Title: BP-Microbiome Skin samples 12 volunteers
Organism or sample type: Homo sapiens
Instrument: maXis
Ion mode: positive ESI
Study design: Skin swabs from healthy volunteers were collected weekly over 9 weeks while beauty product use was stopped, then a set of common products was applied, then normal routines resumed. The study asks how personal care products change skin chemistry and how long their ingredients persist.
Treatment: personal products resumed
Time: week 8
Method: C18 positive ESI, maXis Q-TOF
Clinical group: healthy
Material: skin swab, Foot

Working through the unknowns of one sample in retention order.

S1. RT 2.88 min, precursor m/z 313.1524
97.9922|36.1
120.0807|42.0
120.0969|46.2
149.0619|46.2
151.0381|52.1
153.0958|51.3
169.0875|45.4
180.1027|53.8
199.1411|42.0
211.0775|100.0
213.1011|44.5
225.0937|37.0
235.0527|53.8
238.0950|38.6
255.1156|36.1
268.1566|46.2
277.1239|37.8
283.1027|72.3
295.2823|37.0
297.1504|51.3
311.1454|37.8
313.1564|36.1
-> Best ion formula, uncertain: C18H21N2O3+. A better scan would help confirm this. Some main peaks are unassigned, so the spectrum may be mixed.

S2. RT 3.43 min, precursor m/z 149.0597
105.0344|44.8 "C7H5O+ (C2H4O lost)"
121.0269|9.8 "C7H5O2+ (C2H4 lost)"
130.9673|18.0
131.9780|13.3
149.0603|100.0 "C9H9O2+ (precursor)"
-> Best ion formula, uncertain: C9H9O2+. May be an in-source fragment.

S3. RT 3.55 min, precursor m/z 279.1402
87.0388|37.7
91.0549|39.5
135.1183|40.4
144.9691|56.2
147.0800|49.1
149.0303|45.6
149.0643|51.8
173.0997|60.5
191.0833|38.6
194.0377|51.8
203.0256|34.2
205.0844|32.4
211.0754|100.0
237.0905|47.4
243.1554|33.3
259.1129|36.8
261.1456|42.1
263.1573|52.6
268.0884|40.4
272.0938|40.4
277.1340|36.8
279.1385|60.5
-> Best ion formula, uncertain: C19H19O2+. May be an in-source fragment.

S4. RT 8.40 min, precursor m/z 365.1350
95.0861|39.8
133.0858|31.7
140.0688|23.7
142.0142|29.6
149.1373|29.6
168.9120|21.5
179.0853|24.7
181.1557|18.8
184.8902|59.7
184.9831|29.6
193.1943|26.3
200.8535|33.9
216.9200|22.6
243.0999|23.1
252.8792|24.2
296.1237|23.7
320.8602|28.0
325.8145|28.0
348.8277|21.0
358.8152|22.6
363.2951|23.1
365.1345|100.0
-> Small ions: 142.0142 C5H4NO4+, 95.0861 C7H11+.

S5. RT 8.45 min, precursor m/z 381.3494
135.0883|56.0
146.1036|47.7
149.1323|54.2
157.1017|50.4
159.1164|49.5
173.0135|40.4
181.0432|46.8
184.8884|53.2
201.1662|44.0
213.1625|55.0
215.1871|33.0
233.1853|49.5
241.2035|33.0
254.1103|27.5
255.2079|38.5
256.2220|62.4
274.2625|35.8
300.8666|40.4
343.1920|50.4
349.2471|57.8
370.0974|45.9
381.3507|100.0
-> Small ions: 157.1017 C12H13+, 149.1323 C11H17+.

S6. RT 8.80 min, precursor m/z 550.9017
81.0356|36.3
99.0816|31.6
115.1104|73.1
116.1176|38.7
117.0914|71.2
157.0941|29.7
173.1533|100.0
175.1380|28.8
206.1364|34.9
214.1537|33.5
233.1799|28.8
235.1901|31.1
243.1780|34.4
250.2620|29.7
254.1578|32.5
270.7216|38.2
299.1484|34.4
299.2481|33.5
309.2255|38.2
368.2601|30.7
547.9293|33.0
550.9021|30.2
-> Small ions: 116.1176 C5H14N3+, 99.0816 C6H11O+.

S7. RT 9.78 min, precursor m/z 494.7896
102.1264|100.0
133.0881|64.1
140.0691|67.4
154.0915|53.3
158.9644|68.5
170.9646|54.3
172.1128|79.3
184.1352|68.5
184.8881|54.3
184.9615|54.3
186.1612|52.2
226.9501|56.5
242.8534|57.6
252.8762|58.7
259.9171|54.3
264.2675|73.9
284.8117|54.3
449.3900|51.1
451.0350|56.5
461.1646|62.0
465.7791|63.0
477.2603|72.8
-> Small ions: 172.1128 C12H14N+, 102.1264 C6H16N+.
